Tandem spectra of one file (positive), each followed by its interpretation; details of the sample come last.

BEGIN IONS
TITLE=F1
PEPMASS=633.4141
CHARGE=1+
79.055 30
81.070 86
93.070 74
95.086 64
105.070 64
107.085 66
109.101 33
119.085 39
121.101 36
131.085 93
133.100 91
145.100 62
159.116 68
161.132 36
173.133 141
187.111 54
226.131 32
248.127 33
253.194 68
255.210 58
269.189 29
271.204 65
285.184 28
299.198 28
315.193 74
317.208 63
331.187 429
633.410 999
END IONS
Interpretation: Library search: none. No formula scored well. By mass alone: 173.133 C13H17+, 159.116 C12H15+, 121.101 C9H13+, 119.085 C9H11+, 109.101 C8H13+, 107.085 C8H11+, 105.070 C8H9+, 95.086 C7H11+, 93.070 C7H9+, 81.070 C6H9+, 79.055 C6H7+. RT 9.0 min.

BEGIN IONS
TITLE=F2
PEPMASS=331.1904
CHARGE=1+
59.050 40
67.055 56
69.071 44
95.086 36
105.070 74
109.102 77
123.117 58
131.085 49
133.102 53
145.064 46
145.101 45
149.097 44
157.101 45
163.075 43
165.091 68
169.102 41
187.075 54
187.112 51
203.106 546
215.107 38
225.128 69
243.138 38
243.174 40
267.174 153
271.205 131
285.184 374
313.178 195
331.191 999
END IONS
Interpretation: Likely formula C20H26O4 ([M+H]+, ion C20H27O4+). Class: Prenol lipids. RT 9.2 min.
Ranked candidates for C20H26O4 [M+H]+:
  0.15 15-Hydroxy-7-oxodehydroabietic acid, CC(C)(O)c1ccc2c(c1)C(=O)CC1C(C)(C(=O)O)CCCC21C
  0.07 CC(C)C1=CC(=O)C2=C(CCC3C(C)(C(=O)O)CCCC23C)C1=O
  0.04 CC(CO)c1ccc2c(c1)C(=O)CC1C(C)(C(=O)O)CCCC21C (in silico)
  0.74 not listed
Fragment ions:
  59.050 C3H7O+
  67.055 C5H7+
  69.071 C5H9+
  95.086 C7H11+
  105.070 C8H9+
  109.102 C8H13+
  123.117 C9H15+
  131.085 C10H11+
  133.102 C10H13+
  145.064 C10H9O+
  145.101 C11H13+
  149.097 C10H13O+
  157.101 C12H13+
  165.091 C10H13O2+
  169.102 C13H13+
  187.075 C12H11O2+
  187.112 C13H15O+
  203.106 C13H15O2+
  215.107 C14H15O2+
  225.128 C16H17O+
  243.138 C16H19O2+
  243.174 C17H23O+
  267.174 C19H23O+
  285.184 C19H25O2+
  331.191 precursor

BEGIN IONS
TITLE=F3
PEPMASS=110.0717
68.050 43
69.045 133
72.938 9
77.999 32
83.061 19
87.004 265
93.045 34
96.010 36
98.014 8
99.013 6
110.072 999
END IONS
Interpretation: Best ion formula, uncertain: C5H8N3+. RT 8.9 min.

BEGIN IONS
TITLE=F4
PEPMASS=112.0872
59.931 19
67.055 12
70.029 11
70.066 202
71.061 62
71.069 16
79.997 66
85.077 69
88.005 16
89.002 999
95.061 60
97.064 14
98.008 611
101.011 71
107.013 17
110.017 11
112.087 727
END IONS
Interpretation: Likely formula C5H9N3 ([M+H]+, ion C5H10N3+). Some main peaks are unassigned, so the spectrum may be mixed. RT 9.2 min.

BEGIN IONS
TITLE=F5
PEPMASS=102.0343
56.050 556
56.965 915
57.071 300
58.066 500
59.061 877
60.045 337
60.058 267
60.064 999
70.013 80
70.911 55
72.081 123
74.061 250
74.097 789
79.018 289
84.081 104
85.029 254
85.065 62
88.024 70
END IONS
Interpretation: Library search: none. No formula scored well. RT 9.4 min.

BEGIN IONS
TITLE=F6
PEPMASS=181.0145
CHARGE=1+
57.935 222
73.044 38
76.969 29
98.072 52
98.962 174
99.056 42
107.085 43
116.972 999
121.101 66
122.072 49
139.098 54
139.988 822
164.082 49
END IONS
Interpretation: Reads as inorganic or metal-containing ion. RT 9.3 min.

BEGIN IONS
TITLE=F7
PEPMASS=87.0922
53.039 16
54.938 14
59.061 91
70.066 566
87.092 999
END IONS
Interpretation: Likely formula C4H10N2 ([M+H]+, ion C4H11N2+). RT 9.3 min.
Fragment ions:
  59.061 C2H7N2+
  70.066 C4H8N+
  87.092 precursor

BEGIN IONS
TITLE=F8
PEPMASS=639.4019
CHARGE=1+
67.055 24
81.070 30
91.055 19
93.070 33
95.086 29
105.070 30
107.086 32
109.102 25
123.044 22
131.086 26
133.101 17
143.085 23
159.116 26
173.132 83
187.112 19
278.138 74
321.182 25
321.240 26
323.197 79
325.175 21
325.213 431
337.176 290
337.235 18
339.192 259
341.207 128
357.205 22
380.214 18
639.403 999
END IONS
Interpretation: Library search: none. No formula scored well. By mass alone: 173.132 C13H17+, 143.085 C11H11+, 131.086 C10H11+, 109.102 C8H13+, 107.086 C8H11+, 105.070 C8H9+, 95.086 C7H11+, 93.070 C7H9+, 81.070 C6H9+, 67.055 C5H7+. RT 9.0 min.

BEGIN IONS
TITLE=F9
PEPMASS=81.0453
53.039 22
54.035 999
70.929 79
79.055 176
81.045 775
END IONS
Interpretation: Likely formula C4H4N2 ([M+H]+, ion C4H5N2+). RT 9.1 min.
Ranked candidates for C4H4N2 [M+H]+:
  0.22 Pyrazine, c1cnccn1
  0.16 Pyrimidine, c1cncnc1
  0.05 Pyridazine, c1ccnnc1
  0.57 not listed
Fragment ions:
  54.035 C3H4N+
  81.045 precursor

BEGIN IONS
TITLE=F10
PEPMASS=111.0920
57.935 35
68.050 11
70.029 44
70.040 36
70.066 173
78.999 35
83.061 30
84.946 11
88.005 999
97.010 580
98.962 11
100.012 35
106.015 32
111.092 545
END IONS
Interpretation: Best ion formula, uncertain: C6H11N2+. This spectrum alone may not be enough to confirm it. Some main peaks are unassigned, so the spectrum may be mixed. RT 9.1 min.

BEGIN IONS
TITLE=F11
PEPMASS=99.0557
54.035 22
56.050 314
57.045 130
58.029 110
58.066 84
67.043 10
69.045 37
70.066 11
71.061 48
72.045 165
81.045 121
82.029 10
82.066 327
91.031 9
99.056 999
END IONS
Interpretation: Composition C4H7N2O+; not identified further. RT 9.4 min.
Fragment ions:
  54.035 C3H4N+
  56.050 C3H6N+
  57.045 C2H5N2+
  58.029 C2H4NO+
  69.045 C3H5N2+
  71.061 C3H7N2+
  72.045 C3H6NO+
  81.045 C4H5N2+
  99.056 precursor

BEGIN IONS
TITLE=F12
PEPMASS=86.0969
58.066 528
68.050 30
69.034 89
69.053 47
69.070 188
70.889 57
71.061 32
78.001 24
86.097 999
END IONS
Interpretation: Likely formula C5H11N ([M+H]+, ion C5H12N+). RT 9.3 min.
Ranked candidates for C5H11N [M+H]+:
  0.06 pentan-3-imine, CCC(=N)CC
  0.04 pentan-2-imine, CCCC(C)=N
  0.90 not listed
Fragment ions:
  58.066 C3H8N+
  69.070 C5H9+
  86.097 precursor

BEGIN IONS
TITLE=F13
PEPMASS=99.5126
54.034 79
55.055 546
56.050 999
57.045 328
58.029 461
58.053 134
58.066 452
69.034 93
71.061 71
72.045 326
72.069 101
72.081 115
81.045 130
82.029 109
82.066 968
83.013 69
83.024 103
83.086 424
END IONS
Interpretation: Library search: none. No formula scored well. RT 9.2 min.

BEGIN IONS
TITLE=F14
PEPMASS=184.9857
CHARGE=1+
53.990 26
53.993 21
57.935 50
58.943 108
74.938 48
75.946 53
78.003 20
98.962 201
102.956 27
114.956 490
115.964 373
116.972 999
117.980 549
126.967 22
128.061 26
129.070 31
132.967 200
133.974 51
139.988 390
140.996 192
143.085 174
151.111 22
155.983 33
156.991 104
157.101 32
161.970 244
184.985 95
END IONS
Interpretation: Reads as inorganic or metal-containing ion. RT 9.1 min.

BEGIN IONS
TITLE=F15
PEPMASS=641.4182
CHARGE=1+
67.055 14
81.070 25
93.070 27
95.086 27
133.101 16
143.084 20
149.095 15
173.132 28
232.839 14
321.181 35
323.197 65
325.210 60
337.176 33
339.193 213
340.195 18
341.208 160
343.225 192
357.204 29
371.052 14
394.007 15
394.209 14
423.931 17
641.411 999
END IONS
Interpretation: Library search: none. No formula scored well. By mass alone: 133.101 C10H13+, 95.086 C7H11+, 93.070 C7H9+, 81.070 C6H9+, 67.055 C5H7+. RT 9.4 min.

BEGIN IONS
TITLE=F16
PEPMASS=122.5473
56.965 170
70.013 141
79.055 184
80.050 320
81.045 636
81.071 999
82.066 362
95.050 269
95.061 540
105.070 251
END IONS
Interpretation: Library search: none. No formula scored well. RT 9.0 min.

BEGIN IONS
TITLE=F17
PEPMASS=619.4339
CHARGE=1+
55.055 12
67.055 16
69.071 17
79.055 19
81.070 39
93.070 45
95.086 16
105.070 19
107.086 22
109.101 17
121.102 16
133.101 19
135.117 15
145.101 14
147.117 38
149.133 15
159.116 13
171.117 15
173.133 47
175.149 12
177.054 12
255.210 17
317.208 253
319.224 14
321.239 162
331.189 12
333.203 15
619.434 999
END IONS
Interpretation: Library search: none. Tentative formulas, best first: C35H59N2O7+ 0.12. By mass alone: 173.133 C13H17+, 171.117 C13H15+, 159.116 C12H15+, 149.133 C11H17+, 147.117 C11H15+, 135.117 C10H15+, 133.101 C10H13+, 121.102 C9H13+, 109.101 C8H13+, 107.086 C8H11+, 105.070 C8H9+, 95.086 C7H11+, 93.070 C7H9+, 81.070 C6H9+, 79.055 C6H7+, 69.071 C5H9+, 67.055 C5H7+. RT 9.2 min.

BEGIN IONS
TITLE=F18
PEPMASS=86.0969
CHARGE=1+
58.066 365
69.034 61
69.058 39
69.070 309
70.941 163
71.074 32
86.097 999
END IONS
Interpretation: Likely formula C5H11N ([M+H]+, ion C5H12N+). RT 9.1 min.
Ranked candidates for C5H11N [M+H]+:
  0.39 Piperidine, C1CCNCC1
  0.10 3-methylbutan-1-imine, CC(C)CC=N
  0.04 2-methylbutan-1-imine, CCC(C)C=N
  0.47 not listed
Fragment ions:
  58.066 C3H8N+
  69.070 C5H9+
  86.097 precursor

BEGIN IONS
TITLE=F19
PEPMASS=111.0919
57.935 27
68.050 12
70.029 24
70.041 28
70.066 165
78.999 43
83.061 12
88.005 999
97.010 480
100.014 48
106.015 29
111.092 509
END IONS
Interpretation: Best ion formula, uncertain: C6H11N2+. Possibly formed in the source. Some main peaks are unassigned, so the spectrum may be mixed. RT 9.3 min.

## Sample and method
MS platform: Q Exactive Plus
Study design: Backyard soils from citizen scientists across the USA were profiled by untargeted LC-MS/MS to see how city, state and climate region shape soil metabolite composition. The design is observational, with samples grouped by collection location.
Sample metadata: state: OK; material: backyard soil; method: C18 reverse phase, positive mode, Q Exactive Plus; extract: methanol/dichloromethane/ethyl acetate/acetonitrile 1:1:1:1; setting: city: Norman
Title: Universtiy of Oklahoma USA soils 2019
